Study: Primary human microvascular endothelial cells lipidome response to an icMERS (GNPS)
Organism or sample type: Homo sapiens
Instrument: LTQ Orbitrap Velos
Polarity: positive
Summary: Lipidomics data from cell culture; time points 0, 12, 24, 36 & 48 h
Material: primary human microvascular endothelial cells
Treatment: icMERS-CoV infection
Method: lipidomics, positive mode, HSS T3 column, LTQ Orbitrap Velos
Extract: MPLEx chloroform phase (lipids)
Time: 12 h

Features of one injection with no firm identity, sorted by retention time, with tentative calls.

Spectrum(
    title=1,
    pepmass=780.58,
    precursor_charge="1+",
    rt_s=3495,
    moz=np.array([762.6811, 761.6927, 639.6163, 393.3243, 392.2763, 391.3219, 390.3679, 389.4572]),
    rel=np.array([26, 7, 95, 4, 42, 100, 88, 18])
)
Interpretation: Tentative composition C45H81NO7P+. The selected precursor is its M+2 isotope peak.

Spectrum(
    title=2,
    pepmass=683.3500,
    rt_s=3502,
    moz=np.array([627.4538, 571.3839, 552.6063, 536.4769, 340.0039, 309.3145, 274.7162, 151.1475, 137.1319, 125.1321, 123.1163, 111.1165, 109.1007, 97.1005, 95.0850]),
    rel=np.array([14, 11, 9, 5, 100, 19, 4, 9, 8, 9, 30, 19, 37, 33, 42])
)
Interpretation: By mass alone: 151.1475 C11H19+, 137.1319 C10H17+, 125.1321 C9H17+, 123.1163 C9H15+, 111.1165 C8H15+, 109.1007 C8H13+, 97.1005 C7H13+, 95.0850 C7H11+. No confident formula. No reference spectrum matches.

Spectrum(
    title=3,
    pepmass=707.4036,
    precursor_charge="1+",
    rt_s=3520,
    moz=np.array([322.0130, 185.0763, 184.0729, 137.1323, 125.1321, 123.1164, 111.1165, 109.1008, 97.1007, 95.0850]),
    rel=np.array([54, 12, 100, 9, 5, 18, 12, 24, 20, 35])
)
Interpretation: By mass alone: 137.1323 C10H17+, 125.1321 C9H17+, 123.1164 C9H15+, 111.1165 C8H15+, 109.1008 C8H13+, 97.1007 C7H13+, 95.0850 C7H11+. No confident formula. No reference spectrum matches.

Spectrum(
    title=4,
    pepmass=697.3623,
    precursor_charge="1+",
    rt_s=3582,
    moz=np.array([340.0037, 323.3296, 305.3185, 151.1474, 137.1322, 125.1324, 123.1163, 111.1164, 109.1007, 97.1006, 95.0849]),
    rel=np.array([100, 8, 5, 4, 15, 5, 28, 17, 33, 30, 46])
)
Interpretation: By mass alone: 137.1322 C10H17+, 123.1163 C9H15+, 111.1164 C8H15+, 109.1007 C8H13+, 97.1006 C7H13+, 95.0849 C7H11+. No confident formula. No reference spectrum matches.

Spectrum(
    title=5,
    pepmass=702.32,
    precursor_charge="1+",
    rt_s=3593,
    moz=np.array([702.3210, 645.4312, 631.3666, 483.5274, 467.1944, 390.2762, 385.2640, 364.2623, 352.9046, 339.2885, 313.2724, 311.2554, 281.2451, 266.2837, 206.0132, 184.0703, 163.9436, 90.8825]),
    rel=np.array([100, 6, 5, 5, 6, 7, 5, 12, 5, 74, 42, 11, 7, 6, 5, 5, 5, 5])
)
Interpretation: No confident formula. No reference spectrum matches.

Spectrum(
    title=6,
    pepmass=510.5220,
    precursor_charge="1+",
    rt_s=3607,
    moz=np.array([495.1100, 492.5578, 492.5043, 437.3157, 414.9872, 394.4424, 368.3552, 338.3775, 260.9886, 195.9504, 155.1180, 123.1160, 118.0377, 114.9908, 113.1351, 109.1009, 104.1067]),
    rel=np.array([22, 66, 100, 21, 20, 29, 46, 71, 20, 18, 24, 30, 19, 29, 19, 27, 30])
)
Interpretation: By mass alone: 155.1180 C8H15N2O+, 123.1160 C9H15+, 109.1009 C8H13+, 104.1067 C5H14NO+. Often a marker: 104.1067 (choline); isomers are possible. No confident formula. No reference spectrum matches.

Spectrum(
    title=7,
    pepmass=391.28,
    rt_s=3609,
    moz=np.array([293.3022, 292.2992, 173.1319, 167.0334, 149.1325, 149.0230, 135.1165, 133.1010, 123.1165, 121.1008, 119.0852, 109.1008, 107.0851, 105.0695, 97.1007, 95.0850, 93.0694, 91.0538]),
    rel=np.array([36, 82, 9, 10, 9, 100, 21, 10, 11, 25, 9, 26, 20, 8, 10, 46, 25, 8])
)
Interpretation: By mass alone: 173.1319 C13H17+, 149.1325 C11H17+, 135.1165 C10H15+, 133.1010 C10H13+, 123.1165 C9H15+, 121.1008 C9H13+, 119.0852 C9H11+, 109.1008 C8H13+, 107.0851 C8H11+, 105.0695 C8H9+, 97.1007 C7H13+, 95.0850 C7H11+, 93.0694 C7H9+, 91.0538 C7H7+. No confident formula. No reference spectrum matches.

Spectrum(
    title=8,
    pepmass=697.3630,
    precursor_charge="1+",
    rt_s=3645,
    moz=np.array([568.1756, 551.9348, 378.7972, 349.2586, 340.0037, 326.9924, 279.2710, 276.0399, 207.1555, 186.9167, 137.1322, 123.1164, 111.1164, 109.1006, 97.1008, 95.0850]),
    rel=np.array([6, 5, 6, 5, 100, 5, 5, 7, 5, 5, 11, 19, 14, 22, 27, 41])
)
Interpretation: By mass alone: 137.1322 C10H17+, 123.1164 C9H15+, 111.1164 C8H15+, 109.1006 C8H13+, 97.1008 C7H13+, 95.0850 C7H11+. No confident formula. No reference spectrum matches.

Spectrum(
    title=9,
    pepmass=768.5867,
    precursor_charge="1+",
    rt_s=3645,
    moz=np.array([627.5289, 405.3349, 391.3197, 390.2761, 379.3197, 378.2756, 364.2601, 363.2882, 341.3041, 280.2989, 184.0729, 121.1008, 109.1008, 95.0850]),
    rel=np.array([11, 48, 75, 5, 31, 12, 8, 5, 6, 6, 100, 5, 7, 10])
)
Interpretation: By mass alone: 121.1008 C9H13+, 109.1008 C8H13+, 95.0850 C7H11+. No confident formula. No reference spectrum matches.

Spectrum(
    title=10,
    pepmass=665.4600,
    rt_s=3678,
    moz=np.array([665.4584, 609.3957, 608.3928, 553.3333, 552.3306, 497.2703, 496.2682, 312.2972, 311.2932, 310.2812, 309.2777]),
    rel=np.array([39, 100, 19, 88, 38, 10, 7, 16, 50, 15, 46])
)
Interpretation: Tentative composition C42H64O4P+. The selected precursor is its M+2 isotope peak.

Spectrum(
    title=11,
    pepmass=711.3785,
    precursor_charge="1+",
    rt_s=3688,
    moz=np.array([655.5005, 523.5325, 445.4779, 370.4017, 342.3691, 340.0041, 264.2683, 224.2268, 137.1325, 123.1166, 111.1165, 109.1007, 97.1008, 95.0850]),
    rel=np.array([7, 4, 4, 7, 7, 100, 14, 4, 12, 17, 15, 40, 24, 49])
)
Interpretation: By mass alone: 137.1325 C10H17+, 123.1166 C9H15+, 111.1165 C8H15+, 109.1007 C8H13+, 97.1008 C7H13+, 95.0850 C7H11+. No confident formula. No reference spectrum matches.

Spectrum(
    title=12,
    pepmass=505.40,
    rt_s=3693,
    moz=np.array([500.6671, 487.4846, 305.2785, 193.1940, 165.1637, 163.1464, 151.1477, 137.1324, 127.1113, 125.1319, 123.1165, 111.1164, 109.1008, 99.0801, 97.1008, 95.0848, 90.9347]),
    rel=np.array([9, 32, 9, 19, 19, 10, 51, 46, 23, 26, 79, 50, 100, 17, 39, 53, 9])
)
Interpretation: By mass alone: 165.1637 C12H21+, 151.1477 C11H19+, 137.1324 C10H17+, 127.1113 C8H15O+, 125.1319 C9H17+, 123.1165 C9H15+, 111.1164 C8H15+, 109.1008 C8H13+, 99.0801 C6H11O+, 97.1008 C7H13+, 95.0848 C7H11+. No confident formula. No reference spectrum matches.

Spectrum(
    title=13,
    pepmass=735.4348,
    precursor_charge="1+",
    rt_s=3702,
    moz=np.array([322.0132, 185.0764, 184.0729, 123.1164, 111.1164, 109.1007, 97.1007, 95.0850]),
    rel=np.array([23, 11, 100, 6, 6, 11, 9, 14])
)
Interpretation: By mass alone: 123.1164 C9H15+, 111.1164 C8H15+, 109.1007 C8H13+, 97.1007 C7H13+, 95.0850 C7H11+. No confident formula. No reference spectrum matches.

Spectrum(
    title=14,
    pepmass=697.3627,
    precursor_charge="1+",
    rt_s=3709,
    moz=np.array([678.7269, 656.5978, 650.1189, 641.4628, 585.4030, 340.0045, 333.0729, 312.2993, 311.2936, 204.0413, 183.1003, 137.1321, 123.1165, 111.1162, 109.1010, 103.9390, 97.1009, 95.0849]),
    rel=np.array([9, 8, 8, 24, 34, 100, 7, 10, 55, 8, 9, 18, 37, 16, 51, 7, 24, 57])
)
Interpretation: By mass alone: 137.1321 C10H17+, 123.1165 C9H15+, 111.1162 C8H15+, 109.1010 C8H13+, 97.1009 C7H13+, 95.0849 C7H11+. No confident formula. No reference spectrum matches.

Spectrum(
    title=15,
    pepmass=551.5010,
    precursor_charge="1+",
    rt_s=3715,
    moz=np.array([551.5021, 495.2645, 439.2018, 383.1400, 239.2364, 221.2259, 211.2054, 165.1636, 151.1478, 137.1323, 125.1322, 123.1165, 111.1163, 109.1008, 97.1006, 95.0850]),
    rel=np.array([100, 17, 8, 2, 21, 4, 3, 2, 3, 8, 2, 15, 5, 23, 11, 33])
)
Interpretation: By mass alone: 165.1636 C12H21+, 151.1478 C11H19+, 137.1323 C10H17+, 125.1322 C9H17+, 123.1165 C9H15+, 111.1163 C8H15+, 109.1008 C8H13+, 97.1006 C7H13+, 95.0850 C7H11+. No confident formula. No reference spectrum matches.

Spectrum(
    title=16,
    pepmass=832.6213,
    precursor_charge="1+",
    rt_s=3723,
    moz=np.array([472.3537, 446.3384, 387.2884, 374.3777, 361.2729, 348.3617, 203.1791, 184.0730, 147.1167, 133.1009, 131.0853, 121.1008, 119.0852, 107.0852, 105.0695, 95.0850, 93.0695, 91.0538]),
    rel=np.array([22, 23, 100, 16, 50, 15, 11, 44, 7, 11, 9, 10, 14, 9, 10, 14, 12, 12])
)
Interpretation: By mass alone: 147.1167 C11H15+, 133.1009 C10H13+, 131.0853 C10H11+, 121.1008 C9H13+, 119.0852 C9H11+, 107.0852 C8H11+, 105.0695 C8H9+, 95.0850 C7H11+, 93.0695 C7H9+, 91.0538 C7H7+. No confident formula. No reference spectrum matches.

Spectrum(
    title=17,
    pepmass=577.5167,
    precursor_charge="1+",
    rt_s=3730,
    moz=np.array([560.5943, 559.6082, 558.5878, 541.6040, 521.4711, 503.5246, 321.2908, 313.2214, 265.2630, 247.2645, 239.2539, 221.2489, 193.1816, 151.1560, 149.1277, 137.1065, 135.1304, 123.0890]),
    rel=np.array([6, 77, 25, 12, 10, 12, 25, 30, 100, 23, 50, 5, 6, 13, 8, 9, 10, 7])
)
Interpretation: By mass alone: 149.1277 C6H17N2O2+, 137.1065 C8H13N2+. No confident formula. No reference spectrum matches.

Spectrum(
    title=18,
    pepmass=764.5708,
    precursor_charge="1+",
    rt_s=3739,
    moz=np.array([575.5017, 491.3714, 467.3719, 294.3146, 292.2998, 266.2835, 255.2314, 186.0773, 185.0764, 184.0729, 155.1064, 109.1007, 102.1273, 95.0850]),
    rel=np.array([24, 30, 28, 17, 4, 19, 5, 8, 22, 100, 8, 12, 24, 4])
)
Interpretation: By mass alone: 155.1064 C9H15O2+, 109.1007 C8H13+, 102.1273 C6H16N+. No confident formula. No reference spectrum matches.

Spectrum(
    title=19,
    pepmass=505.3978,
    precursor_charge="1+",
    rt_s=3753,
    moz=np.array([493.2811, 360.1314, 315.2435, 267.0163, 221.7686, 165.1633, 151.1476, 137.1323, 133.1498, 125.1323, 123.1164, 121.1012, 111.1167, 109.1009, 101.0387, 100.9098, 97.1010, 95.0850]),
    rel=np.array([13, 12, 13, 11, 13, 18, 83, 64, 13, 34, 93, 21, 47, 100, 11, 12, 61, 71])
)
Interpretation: By mass alone: 165.1633 C12H21+, 151.1476 C11H19+, 137.1323 C10H17+, 125.1323 C9H17+, 123.1164 C9H15+, 121.1012 C9H13+, 111.1167 C8H15+, 109.1009 C8H13+, 101.0387 C8H5+, 97.1010 C7H13+, 95.0850 C7H11+. No confident formula. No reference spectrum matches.

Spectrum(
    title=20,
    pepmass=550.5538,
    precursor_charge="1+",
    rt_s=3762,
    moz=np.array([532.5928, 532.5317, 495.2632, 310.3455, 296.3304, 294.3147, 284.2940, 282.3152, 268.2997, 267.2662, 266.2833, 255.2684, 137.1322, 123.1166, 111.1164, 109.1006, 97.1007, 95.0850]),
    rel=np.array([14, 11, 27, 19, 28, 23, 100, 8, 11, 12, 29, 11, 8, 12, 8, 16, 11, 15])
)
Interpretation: By mass alone: 137.1322 C10H17+, 123.1166 C9H15+, 111.1164 C8H15+, 109.1006 C8H13+, 97.1007 C7H13+, 95.0850 C7H11+. No confident formula. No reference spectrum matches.

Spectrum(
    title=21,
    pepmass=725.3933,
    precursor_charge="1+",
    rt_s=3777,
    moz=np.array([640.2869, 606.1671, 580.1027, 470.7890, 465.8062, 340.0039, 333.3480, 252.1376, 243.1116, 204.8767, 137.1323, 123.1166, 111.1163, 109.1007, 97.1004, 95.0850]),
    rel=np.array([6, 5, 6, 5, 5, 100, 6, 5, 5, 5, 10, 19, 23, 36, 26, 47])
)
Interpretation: By mass alone: 137.1323 C10H17+, 123.1166 C9H15+, 111.1163 C8H15+, 109.1007 C8H13+, 97.1004 C7H13+, 95.0850 C7H11+. No confident formula. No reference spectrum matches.

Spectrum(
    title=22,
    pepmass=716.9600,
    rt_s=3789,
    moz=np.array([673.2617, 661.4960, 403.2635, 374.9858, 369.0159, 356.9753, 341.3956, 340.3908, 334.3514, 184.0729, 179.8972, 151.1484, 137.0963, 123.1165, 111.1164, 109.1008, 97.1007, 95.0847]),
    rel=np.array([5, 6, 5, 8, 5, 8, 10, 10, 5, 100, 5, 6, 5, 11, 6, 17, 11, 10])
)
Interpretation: By mass alone: 151.1484 C11H19+, 123.1165 C9H15+, 111.1164 C8H15+, 109.1008 C8H13+, 97.1007 C7H13+, 95.0847 C7H11+. No confident formula. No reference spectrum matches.

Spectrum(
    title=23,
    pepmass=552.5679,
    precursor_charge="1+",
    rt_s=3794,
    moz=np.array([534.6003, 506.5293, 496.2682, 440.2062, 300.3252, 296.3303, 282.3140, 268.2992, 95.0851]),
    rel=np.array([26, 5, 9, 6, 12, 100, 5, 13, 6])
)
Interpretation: By mass alone: 95.0851 C7H11+. No confident formula. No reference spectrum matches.

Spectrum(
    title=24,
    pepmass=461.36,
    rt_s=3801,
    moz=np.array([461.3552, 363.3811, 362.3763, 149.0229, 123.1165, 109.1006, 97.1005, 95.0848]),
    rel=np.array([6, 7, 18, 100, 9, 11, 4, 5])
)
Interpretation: By mass alone: 123.1165 C9H15+, 109.1006 C8H13+, 95.0848 C7H11+. No confident formula. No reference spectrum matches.

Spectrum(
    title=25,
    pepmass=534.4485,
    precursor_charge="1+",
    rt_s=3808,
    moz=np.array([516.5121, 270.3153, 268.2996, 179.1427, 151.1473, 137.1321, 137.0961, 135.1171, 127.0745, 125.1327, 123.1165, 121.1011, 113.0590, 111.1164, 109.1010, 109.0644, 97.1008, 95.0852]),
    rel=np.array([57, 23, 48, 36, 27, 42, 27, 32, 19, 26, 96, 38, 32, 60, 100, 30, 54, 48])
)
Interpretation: By mass alone: 151.1473 C11H19+, 137.1321 C10H17+, 137.0961 C9H13O+, 135.1171 C10H15+, 125.1327 C9H17+, 123.1165 C9H15+, 121.1011 C9H13+, 111.1164 C8H15+, 109.1010 C8H13+, 109.0644 C7H9O+, 97.1008 C7H13+, 95.0852 C7H11+. No confident formula. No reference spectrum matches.
